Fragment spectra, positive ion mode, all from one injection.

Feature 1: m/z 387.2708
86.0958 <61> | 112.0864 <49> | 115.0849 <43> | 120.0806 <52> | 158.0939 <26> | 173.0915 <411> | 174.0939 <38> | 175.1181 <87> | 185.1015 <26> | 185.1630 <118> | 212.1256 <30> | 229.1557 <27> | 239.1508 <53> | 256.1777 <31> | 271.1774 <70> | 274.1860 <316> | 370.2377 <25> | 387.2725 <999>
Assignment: Best ion formula, uncertain: C17H35N6O4+. A better scan would help confirm this. Elutes at 1.2 min.
Assigned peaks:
- 387.2725 precursor
- 274.1860 C11H24N5O3+
- 185.1015 C7H13N4O2+
- 175.1181 C6H15N4O2+
- 173.0915 C7H13N2O3+
- 120.0806 C8H10N+
- 112.0864 C5H10N3+
- 86.0958 C5H12N+
Chance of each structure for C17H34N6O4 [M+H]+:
- 0.19 isoleucylvalylarginine, CCC(C)C(N)C(=O)NC(C(=O)NC(CCCN=C(N)N)C(=O)O)C(C)C
- 0.05 VIR, CCC(C)C(NC(=O)C(N)C(C)C)C(=O)NC(CCCN=C(N)N)C(=O)O
- 0.04 Ile-Arg-Val, CCC(C)C(N)C(=O)NC(CCCN=C(N)N)C(=O)NC(C(=O)O)C(C)C
- 0.03 Arg-Val-Ile, CCC(C)C(NC(=O)C(NC(=O)C(N)CCCN=C(N)N)C(C)C)C(=O)O
- 0.03 valylleucylarginine, CC(C)CC(NC(=O)C(N)C(C)C)C(=O)NC(CCCN=C(N)N)C(=O)O
- 0.66 not listed

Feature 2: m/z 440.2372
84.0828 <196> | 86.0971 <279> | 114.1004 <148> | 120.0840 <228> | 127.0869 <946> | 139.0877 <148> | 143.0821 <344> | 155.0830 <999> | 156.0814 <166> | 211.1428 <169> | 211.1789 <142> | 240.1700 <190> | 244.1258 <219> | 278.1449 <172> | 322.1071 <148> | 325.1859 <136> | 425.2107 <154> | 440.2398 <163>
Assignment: Best ion formula, uncertain: C25H34N3O2S+. A better scan would help confirm this. Elutes at 1.2 min.
Assigned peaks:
- 440.2398 precursor
- 425.2107 C24H31N3O2S+•
- 325.1859 C21H27NS+•
- 278.1449 C15H22N2OS+•
- 244.1258 C16H20S+•
- 240.1700 C12H22N3O2+
- 211.1789 C12H23N2O+
- 211.1428 C11H19N2O2+
- 156.0814 C11H10N+
- 143.0821 C6H11N2O2+
- 127.0869 C6H11N2O+
- 120.0840 C5H14NS+
- 86.0971 C5H12N+

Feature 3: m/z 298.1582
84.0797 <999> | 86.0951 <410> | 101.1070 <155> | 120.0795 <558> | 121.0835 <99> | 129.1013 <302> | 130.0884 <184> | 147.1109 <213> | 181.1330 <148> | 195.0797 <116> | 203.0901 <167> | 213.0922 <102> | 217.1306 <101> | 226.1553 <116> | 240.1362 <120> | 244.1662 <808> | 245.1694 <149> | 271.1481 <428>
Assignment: Mass differences fit HCN to 271.1481. By mass alone: 101.1070 C5H13N2+, 86.0951 C5H12N+, 84.0797 C5H10N+. Commonly read as 86.0951 (leucine or isoleucine immonium), 84.0797 (lysine or pipecolate immonium), though other structures fit. No confident formula. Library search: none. Elutes at 1.0 min.

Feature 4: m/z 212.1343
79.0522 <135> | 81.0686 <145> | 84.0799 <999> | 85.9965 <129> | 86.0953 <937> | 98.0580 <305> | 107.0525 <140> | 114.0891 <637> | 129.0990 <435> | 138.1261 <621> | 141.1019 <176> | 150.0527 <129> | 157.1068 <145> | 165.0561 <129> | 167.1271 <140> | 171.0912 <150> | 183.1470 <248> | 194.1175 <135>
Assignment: By mass alone: 86.0953 C5H12N+, 84.0799 C5H10N+. Commonly read as 86.0953 (leucine or isoleucine immonium), 84.0799 (lysine or pipecolate immonium), though other structures fit. No confident formula. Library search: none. Elutes at 1.1 min.

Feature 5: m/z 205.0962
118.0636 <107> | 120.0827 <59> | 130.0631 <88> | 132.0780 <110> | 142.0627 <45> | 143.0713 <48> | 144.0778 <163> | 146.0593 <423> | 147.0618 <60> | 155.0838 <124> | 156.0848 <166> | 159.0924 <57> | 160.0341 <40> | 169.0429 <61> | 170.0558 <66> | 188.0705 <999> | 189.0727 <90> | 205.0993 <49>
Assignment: Likely formula C11H12N2O2 ([M+H]+, ion C11H13N2O2+). A better scan would help confirm this. Elutes at 1.0 min.
Assigned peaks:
- 188.0705 C11H10NO2+ loss of NH3
- 146.0593 C9H8NO+ loss of C2H5NO
- 118.0636 C8H8N+ loss of C3H5NO2
Chance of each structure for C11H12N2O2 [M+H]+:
- 0.31 Tryptophan, NC(Cc1c[nH]c2ccccc12)C(=O)O
- 0.03 2-(1H-indol-3-ylmethylamino)acetic acid, O=C(O)CNCc1c[nH]c2ccccc12
- 0.66 not listed

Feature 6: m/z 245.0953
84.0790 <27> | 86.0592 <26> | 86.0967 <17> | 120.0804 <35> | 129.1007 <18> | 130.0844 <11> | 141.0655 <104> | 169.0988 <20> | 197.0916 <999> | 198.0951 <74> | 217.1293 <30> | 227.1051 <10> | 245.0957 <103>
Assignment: [M+H]+ of C10H16N2O3S; a weak lead is CSCCC1NC(=O)C2CC(O)CN2C1=O or something close to it. Class: Carboxylic acids and derivatives. Elutes at 0.9 min.
Assigned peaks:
- 245.0957 precursor
- 197.0916 C9H13N2O3+ loss of CH4S
- 141.0655 C6H9N2O2+
Chance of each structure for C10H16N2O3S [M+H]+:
- 0.62 CSCCC1NC(=O)C2CC(O)CN2C1=O
- 0.38 not listed

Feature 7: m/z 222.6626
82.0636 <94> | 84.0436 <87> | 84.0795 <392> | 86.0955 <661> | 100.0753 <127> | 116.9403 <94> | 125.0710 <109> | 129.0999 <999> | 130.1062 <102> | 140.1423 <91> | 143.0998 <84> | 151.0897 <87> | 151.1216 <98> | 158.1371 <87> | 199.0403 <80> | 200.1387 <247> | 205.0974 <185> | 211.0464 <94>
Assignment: No confident formula. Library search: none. Elutes at 1.3 min.

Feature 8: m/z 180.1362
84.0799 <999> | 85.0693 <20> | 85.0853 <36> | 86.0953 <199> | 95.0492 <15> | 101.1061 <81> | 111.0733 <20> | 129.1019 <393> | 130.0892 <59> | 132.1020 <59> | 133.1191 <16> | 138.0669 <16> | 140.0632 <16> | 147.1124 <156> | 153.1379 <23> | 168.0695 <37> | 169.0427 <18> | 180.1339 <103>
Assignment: By mass alone: 86.0953 C5H12N+, 84.0799 C5H10N+. Commonly read as 86.0953 (leucine or isoleucine immonium), 84.0799 (lysine or pipecolate immonium), though other structures fit. No confident formula. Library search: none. Elutes at 1.1 min.

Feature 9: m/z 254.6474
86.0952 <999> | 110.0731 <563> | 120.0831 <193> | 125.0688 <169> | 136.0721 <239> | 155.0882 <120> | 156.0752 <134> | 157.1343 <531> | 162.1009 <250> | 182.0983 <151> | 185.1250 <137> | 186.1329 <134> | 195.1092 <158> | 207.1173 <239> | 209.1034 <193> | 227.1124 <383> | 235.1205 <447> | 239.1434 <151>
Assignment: No confident formula. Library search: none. Elutes at 1.2 min.

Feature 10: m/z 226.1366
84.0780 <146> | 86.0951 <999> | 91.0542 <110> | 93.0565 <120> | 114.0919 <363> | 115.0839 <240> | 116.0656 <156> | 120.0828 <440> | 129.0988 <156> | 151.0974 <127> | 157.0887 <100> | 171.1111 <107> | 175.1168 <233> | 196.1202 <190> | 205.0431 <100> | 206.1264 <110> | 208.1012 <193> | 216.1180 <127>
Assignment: By mass alone: 91.0542 C7H7+, 86.0951 C5H12N+. Commonly read as 86.0951 (leucine or isoleucine immonium), though other structures fit. No confident formula. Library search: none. Elutes at 1.0 min.

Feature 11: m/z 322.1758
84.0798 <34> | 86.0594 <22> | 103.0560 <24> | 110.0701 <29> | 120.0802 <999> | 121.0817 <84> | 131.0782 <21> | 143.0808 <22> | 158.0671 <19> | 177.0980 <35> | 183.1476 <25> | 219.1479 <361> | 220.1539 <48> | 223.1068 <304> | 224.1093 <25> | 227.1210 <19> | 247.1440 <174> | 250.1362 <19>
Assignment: Likely Val-Phe-Gly, CC(C)C(N)C(=O)NC(Cc1ccccc1)C(=O)NCC(=O)O or a close isomer (C16H23N3O4, [M+H]+). Class: Polypeptides. Elutes at 1.2 min.
Assigned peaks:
- 247.1440 C14H19N2O2+ loss of C2H5NO2
- 223.1068 C11H15N2O3+ loss of C5H9NO
- 219.1479 C13H19N2O+
- 120.0802 C8H10N+
Chance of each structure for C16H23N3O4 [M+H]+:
- 0.77 Val-Phe-Gly, CC(C)C(N)C(=O)NC(Cc1ccccc1)C(=O)NCC(=O)O
- 0.23 not listed

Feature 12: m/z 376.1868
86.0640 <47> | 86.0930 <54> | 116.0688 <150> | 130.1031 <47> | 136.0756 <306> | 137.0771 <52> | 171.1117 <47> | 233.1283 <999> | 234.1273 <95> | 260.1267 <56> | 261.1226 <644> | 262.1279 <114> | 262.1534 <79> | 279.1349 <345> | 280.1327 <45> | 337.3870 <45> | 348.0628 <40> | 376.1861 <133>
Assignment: Likely Pro-Tyr-Pro, O=C(NC(Cc1ccc(O)cc1)C(=O)N1CCCC1C(=O)O)C1CCCN1 or a close isomer (C19H25N3O5, [M+H]+). Elutes at 1.1 min.
Assigned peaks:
- 376.1861 precursor
- 280.1327 C18H18NO2+ loss of CH8N2O3
- 262.1534 C14H20N3O2+
- 261.1226 C14H17N2O3+
- 260.1267 C15H18NO3+
- 234.1273 C17H16N+
- 233.1283 C13H17N2O2+
- 171.1117 C8H15N2O2+
- 136.0756 C8H10NO+
Chance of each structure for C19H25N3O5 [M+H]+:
- 0.72 Pro-Tyr-Pro, O=C(NC(Cc1ccc(O)cc1)C(=O)N1CCCC1C(=O)O)C1CCCN1
- 0.28 not listed

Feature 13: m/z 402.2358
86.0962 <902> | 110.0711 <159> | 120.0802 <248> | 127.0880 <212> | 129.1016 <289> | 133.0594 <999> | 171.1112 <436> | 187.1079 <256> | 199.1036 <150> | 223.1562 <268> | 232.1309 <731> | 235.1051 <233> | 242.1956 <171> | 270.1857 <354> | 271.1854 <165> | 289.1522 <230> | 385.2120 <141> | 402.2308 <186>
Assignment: Likely formula C17H31N5O6 ([M+H]+, ion C17H32N5O6+). A better scan would help confirm this. Elutes at 1.0 min.
Assigned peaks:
- 402.2308 precursor
- 242.1956 C11H24N5O+
- 232.1309 C14H18NO2+
- 199.1036 C4H15N4O5+
- 187.1079 C8H15N2O3+
- 171.1112 C8H15N2O2+
- 133.0594 C4H9N2O3+
- 129.1016 C6H13N2O+
- 120.0802 C8H10N+
- 110.0711 C5H8N3+
- 86.0962 C5H12N+

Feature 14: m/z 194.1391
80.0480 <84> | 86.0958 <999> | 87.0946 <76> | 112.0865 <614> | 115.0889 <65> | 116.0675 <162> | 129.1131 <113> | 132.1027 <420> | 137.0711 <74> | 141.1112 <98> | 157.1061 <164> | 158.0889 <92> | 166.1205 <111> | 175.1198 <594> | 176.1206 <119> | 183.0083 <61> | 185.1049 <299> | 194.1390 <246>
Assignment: Likely formula C8H19NO4 ([M+H]+, ion C8H20NO4+). A better scan would help confirm this. Elutes at 1.3 min.
Assigned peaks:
- 194.1390 precursor
- 132.1027 C6H14NO2+ loss of C2H6O2
- 86.0958 C5H12N+
- 80.0480 C5H6N+

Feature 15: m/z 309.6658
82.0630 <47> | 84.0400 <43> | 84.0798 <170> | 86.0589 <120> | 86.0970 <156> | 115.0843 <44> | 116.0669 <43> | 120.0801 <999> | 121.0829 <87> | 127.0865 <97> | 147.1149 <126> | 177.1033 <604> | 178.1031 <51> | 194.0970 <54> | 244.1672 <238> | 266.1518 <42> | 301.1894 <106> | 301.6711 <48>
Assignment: By mass alone: 86.0970 C5H12N+, 86.0589 C4H8NO+, 84.0798 C5H10N+. Commonly read as 86.0970 (leucine or isoleucine immonium), 84.0798 (lysine or pipecolate immonium), though other structures fit. No confident formula. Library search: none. Elutes at 1.2 min.

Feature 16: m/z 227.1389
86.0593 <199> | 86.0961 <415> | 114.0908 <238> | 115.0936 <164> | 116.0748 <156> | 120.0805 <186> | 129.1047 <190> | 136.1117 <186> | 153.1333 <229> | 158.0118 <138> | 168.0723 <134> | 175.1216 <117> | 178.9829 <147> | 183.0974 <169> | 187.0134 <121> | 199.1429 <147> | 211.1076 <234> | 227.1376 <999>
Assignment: Best ion formula, uncertain: C11H19N2O3+. Elutes at 1.2 min.

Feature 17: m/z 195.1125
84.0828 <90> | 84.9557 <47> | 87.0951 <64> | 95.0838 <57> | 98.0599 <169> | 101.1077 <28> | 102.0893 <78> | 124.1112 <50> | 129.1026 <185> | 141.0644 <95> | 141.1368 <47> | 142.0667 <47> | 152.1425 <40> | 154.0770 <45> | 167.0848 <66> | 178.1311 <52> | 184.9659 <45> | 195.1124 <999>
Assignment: Best ion formula, uncertain: C10H15N2O2+. Elutes at 0.9 min.

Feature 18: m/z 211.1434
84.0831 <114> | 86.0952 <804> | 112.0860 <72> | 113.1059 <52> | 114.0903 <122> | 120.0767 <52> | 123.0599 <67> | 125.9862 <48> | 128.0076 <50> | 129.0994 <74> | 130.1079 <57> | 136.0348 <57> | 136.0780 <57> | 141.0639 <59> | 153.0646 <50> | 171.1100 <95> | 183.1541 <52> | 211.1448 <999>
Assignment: Likely formula C11H18N2O2 ([M+H]+, ion C11H19N2O2+). Elutes at 1.0 min.
Assigned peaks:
- 211.1448 precursor
- 153.0646 C7H9N2O2+ loss of C4H10
- 114.0903 C6H12NO+ loss of C5H7NO
- 113.1059 C6H13N2+ loss of C5H6O2
- 86.0952 C5H12N+
Chance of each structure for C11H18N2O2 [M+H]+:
- 0.10 Cyclo(proline-leucine), CC(C)CC1NC(=O)C2CCCN2C1=O
- 0.90 not listed

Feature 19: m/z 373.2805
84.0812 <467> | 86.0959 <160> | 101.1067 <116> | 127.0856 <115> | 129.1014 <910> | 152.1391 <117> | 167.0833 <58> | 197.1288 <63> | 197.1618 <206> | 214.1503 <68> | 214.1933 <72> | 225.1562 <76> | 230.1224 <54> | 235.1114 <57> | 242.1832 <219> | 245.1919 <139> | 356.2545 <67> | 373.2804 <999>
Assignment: [M+H]+ of C18H36N4O4; a weak lead is Lys-Ile-Leu, CCC(C)C(NC(=O)C(N)CCCCN)C(=O)NC(CC(C)C)C(=O)O or something close to it. Elutes at 1.3 min.
Assigned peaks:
- 373.2804 precursor
- 356.2545 C18H34N3O4+ loss of NH3
- 225.1562 C7H21N4O4+
- 197.1288 C10H17N2O2+
- 129.1014 C6H13N2O+
- 127.0856 C6H11N2O+
- 101.1067 C5H13N2+
- 86.0959 C5H12N+
- 84.0812 C5H10N+

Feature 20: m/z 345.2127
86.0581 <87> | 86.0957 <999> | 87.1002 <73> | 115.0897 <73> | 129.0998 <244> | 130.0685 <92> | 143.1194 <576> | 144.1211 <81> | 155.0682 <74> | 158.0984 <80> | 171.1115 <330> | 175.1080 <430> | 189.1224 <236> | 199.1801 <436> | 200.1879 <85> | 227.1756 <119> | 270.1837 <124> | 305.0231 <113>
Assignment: Best ion formula, uncertain: C15H29N4O5+. Elutes at 1.3 min.
Assigned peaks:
- 227.1756 C12H23N2O2+
- 199.1801 C11H23N2O+
- 189.1224 C8H17N2O3+
- 175.1080 C7H15N2O3+
- 171.1115 C8H15N2O2+
- 86.0957 C5H12N+

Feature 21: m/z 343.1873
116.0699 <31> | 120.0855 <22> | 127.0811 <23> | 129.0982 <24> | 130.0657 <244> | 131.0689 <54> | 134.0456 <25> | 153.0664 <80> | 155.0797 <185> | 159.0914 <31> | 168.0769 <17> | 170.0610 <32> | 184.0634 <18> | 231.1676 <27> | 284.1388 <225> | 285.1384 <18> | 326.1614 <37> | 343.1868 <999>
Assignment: Best ion formula, uncertain: C17H23N6O2+. Elutes at 1.0 min.
Assigned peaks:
- 343.1868 precursor
- 326.1614 C17H20N5O2+ loss of NH3
- 284.1388 C16H18N3O2+ loss of CH5N3
- 168.0769 C7H10N3O2+
- 159.0914 C10H11N2+
- 155.0797 C5H9N5O+•
- 153.0664 C7H9N2O2+
- 134.0456 C5H4N5+
- 130.0657 C9H8N+
- 116.0699 C5H10NO2+
Chance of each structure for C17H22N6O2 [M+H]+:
- 0.14 NC(N)=NCCCC1NC(=O)C(Cc2c[nH]c3ccccc23)NC1=O
- 0.86 not listed

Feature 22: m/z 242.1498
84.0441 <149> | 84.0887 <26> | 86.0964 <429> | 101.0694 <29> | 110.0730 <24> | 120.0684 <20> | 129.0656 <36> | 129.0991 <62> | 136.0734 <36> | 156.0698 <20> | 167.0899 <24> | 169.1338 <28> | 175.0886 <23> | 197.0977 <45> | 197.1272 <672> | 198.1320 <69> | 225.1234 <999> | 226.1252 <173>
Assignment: [M+H]+ of C11H19N3O3; a weak lead is CC(C)CC1NC(=O)C(CCC(N)=O)NC1=O or something close to it. Elutes at 1.1 min.
Assigned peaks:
- 225.1234 C11H17N2O3+ loss of NH3
- 197.1272 C10H17N2O2+ loss of CH3NO
- 86.0964 C5H12N+
- 84.0441 C4H6NO+
Chance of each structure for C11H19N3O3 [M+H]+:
- 0.61 CC(C)CC1NC(=O)C(CCC(N)=O)NC1=O
- 0.03 3-(5-butan-2-yl-3,6-dioxopiperazin-2-yl)propanamide, CCC(C)C1NC(=O)C(CCC(N)=O)NC1=O (in silico)
- 0.36 not listed

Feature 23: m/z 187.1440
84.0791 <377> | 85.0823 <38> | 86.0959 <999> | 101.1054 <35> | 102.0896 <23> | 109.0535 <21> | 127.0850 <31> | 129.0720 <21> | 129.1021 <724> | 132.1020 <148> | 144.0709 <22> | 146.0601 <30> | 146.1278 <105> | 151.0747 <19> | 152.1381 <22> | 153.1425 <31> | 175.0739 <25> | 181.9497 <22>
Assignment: Likely formula C9H18N2O2 ([M+H]+, ion C9H19N2O2+). A better scan would help confirm this. Elutes at 1.3 min.
Assigned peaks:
- 132.1020 C6H14NO2+ loss of C3H5N
- 129.1021 C6H13N2O+ loss of C3H6O
- 86.0959 C5H12N+

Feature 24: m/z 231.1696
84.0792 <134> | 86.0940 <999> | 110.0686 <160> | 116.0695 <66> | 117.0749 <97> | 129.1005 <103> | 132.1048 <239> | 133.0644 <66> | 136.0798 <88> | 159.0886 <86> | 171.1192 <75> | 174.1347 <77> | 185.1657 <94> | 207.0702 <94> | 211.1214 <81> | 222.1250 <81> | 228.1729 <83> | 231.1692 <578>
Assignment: Likely formula C11H22N2O3 ([M+H]+, ion C11H23N2O3+). Some main peaks are unassigned, so the spectrum may be mixed. Elutes at 0.9 min.

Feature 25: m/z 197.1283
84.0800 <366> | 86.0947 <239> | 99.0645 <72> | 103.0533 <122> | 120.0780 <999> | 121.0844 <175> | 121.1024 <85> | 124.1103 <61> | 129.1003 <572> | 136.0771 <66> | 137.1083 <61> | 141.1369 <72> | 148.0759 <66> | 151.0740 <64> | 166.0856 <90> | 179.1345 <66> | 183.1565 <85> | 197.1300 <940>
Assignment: By mass alone: 84.0800 C5H10N+. Commonly read as 84.0800 (lysine or pipecolate immonium), though other structures fit. No confident formula. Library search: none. Elutes at 1.0 min.

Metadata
Source given for the study: Homo sapiens
MS platform: maXis
Extract: SPE, 100% methanol elution
Medium: brain heart infusion broth
Setting: anaerobic
Material: culture supernatant
Method: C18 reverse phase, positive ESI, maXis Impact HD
Strain: Peptoniphilus sp. F0131
Title: HMP cultures full set
